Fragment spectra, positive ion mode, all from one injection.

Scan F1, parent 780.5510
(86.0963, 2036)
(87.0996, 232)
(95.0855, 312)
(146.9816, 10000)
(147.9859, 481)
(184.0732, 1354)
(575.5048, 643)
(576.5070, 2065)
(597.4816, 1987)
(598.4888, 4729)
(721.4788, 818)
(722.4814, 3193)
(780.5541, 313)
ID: Tentatively the lipid PC 34:2 (C42H80NO8P, [M+Na]+). Estimated probability 0.59. Retention time: 690 s. Energy setting: 30.
Assigned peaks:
  780.5541 = C42H80NNaO8P+ precursor
  146.9816 = C2H5NaO4P+
  86.0963 = C5H12N+

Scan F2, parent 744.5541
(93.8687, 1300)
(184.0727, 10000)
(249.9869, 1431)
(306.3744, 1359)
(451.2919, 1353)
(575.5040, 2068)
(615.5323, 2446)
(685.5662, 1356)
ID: Ion formula probably C41H79NO8P+. Estimated probability 0.75. Retention time: 691 s. Energy setting: 30.
Assigned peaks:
  615.5323 = C40H71O4+ (CH8NO4P lost)
  575.5040 = C37H67O4+ (C4H12NO4P lost)
  249.9869 = C7H7O8P+•
  184.0727 = C5H15NO4P+

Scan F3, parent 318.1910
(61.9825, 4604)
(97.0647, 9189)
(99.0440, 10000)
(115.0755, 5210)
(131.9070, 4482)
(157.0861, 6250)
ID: Ion C15H28NO6+, likely [M+NH4]+ of C15H24O6; structure open. Estimated probability 0.88. Retention time: 692 s. Energy setting: 30.
Assigned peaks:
  157.0861 = C8H13O3+ (C7H15NO3 lost)
  115.0755 = C6H11O2+
  99.0440 = C5H7O2+
  97.0647 = C6H9O+

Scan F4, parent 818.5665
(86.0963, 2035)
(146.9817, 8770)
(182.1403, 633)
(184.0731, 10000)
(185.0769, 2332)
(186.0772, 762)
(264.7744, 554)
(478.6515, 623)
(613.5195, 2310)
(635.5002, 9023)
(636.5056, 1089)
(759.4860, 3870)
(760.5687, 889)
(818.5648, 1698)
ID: Ion formula probably C45H82NNaO8P+. Estimated probability 0.61. Retention time: 692 s. Energy setting: 30.
Assigned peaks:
  818.5648 = C45H82NNaO8P+ precursor
  613.5195 = C40H69O4+
  146.9817 = C2H5NaO4P+
  86.0963 = C5H12N+

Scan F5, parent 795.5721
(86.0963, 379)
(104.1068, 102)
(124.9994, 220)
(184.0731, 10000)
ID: Tentatively PE-NMe2(18:3(6Z,9Z,12Z)/20:2(11Z,14Z)), CCCCCC=CCC=CCC=CCCCCC(=O)OCC(COP(=O)(O)OCCN(C)C)OC(=O)CCCCCCCCCC=CCC=CCCCCC or a related isomer (C45H80NO8P, [M+H]+). Likely class: Glycerophospholipids. The selected precursor is its M+1 isotope peak. Estimated probability 0.52. Retention time: 692 s. Energy setting: 30.

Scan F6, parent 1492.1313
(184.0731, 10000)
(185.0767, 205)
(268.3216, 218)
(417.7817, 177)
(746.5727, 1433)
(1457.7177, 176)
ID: Probably PC 33:1, C41H80NO8P, as [2M+H]+. Another ion of the same compound would help confirm this. Estimated probability 0.74. Retention time: 692 s. Energy setting: 30.
Assigned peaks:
  184.0731 = C5H15NO4P+

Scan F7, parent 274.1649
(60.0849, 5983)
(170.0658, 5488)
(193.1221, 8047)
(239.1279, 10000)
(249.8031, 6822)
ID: The ion is C13H24NO5+. A better scan would help confirm this. Retention time: 692 s. Energy setting: 30.

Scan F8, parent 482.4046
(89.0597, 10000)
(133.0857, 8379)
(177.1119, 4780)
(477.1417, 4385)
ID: Ion C25H56NO7+, likely [M+NH4]+ of C25H52O7; structure open. Likely class: Organooxygen compounds. A better scan would help confirm this. Estimated probability 0.92. Retention time: 692 s. Energy setting: 30.
Ranked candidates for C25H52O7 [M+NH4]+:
  30% CCCCCCCCCCCCCOCCOCCOCCOCCOCCOCCO
  4% CCCCCCCCCCCC(C)OCCOCCOCCOCCOCCOCCO (in silico)
  3% CC(C)CCCCCCCCCCOCCOCCOCCOCCOCCOCCO
  63% other

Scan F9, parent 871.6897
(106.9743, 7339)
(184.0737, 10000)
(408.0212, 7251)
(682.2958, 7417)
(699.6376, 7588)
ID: Ion formula probably C49H96N2O8P+. Retention time: 692 s. Energy setting: 30.

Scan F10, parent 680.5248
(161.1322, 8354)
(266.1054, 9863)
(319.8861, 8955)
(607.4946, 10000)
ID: Ion formula probably C43H70NO5+. A better scan would help confirm this. Some main peaks are unassigned, so the spectrum may be mixed. Retention time: 693 s. Energy setting: 30.

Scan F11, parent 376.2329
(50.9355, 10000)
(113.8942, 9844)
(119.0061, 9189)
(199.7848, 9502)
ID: Ion formula probably C18H34NO7+. A better scan would help confirm this. Some main peaks are unassigned, so the spectrum may be mixed. Retention time: 693 s. Energy setting: 30.

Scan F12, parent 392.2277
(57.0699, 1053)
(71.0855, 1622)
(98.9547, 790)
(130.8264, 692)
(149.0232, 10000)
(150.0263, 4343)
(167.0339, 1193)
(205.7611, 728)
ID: Ion formula probably C18H34NO8+. Another ion of the same compound would help confirm this. Estimated probability 0.58. The spectrum may be mixed. Retention time: 693 s. Energy setting: 30.
Assigned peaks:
  167.0339 = C8H7O4+
  149.0232 = C8H5O3+
  71.0855 = C5H11+
  57.0699 = C4H9+

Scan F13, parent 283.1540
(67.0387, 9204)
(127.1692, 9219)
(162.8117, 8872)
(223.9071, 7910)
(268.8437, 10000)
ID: Ion formula probably C15H23O5+. Another ion of the same compound would help confirm this. Some main peaks are unassigned, so the spectrum may be mixed. The spectrum may be mixed. Retention time: 693 s. Energy setting: 30.

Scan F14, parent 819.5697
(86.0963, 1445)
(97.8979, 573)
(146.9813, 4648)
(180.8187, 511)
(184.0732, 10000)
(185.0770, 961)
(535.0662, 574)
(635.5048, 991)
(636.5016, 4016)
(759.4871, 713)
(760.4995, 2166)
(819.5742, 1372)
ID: Ion formula probably C45H82NNaO8P+. Likely class: Glycerophospholipids. The selected precursor is its M+1 isotope peak. Estimated probability 0.89. Retention time: 694 s. Energy setting: 30.

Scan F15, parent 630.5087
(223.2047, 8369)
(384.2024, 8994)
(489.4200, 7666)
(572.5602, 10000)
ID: Ion formula probably C39H68NO5+. A better scan would help confirm this. Some main peaks are unassigned, so the spectrum may be mixed. Retention time: 694 s. Energy setting: 30.

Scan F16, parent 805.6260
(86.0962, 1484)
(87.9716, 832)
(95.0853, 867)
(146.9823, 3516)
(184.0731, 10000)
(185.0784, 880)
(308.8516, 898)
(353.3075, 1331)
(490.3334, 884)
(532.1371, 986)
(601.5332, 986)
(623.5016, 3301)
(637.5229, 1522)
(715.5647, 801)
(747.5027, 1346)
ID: Fragments with one fitting formula: 95.0853 C7H11+, 86.0962 C5H12N+. No confident formula. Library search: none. Retention time: 695 s. Energy setting: 30.

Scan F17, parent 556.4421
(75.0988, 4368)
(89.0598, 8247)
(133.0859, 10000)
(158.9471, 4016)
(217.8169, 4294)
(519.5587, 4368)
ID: Ion C28H62NO9+, likely [M+NH4]+ of C28H58O9; structure open. Likely class: Organooxygen compounds. Estimated probability 0.82. Retention time: 695 s. Energy setting: 30.
Assigned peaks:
  133.0859 = C6H13O3+
  89.0598 = C4H9O2+
Ranked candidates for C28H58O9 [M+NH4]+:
  46% Octaethylene glycol monododecyl ether, CCCCCCCCCCCCOCCOCCOCCOCCOCCOCCOCCOCCO
  8% CCCCCCOCCOCCOCCOCCOCCOCCOCCOCCOCCCCCC
  6% CCCCCCCOCCOCCOCCOCCOCCOCCOCCOCCOCCCCC
  40% other

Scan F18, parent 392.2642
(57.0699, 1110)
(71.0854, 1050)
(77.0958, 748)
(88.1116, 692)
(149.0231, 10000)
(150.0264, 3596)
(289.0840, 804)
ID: Ion formula probably C19H38NO7+. This spectrum alone may not be enough to confirm it. Estimated probability 0.67. The spectrum may be mixed. Retention time: 696 s. Energy setting: 30.
Assigned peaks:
  149.0231 = C8H5O3+
  71.0854 = C5H11+
  57.0699 = C4H9+

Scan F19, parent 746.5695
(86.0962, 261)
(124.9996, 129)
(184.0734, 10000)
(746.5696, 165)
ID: Ion C41H81NO8P+, likely [M+H]+ of C41H80NO8P; structure open. Likely class: Glycerophospholipids. Estimated probability 0.92. Retention time: 696 s. Energy setting: 30.
Assigned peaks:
  746.5696 = C41H81NO8P+ precursor
  184.0734 = C5H15NO4P+

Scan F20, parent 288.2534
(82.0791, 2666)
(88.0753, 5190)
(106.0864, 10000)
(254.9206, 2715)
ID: Ion C16H34NO3+, likely [M+H]+ of C16H33NO3; structure open. Estimated probability 0.87. The spectrum may be mixed. Retention time: 696 s. Energy setting: 30.
Assigned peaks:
  106.0864 = C4H12NO2+ (C12H22O lost)
  88.0753 = C4H10NO+
Ranked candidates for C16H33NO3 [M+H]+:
  32% Lauryl diethanolamide, CCCCCCCCCCCC(=O)N(CCO)CCO
  68% other

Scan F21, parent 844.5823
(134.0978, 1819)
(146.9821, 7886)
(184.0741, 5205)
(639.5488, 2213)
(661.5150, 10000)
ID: Ion formula probably C47H84NNaO8P+. Retention time: 697 s. Energy setting: 30.
Assigned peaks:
  639.5488 = C46H71O+
  146.9821 = C2H5NaO4P+

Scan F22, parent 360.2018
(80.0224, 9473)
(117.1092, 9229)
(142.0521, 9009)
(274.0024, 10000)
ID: Ion formula probably C17H30NO7+. Another ion of the same compound would help confirm this. Some main peaks are unassigned, so the spectrum may be mixed. The spectrum may be mixed. Retention time: 697 s. Energy setting: 30.

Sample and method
Species: Caenorhabditis elegans
Mass spectrometer: Thermo Orbitrap ID-X Tribrid
Genotype: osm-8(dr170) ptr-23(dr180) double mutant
Time: day 1 adult
Material: whole worms (day 1 adults)
Medium: NGM plates with OP50, 51 mM NaCl
Method: positive mode lipidomics, C18
Sample: sample source: C.Elegans tissue
Project: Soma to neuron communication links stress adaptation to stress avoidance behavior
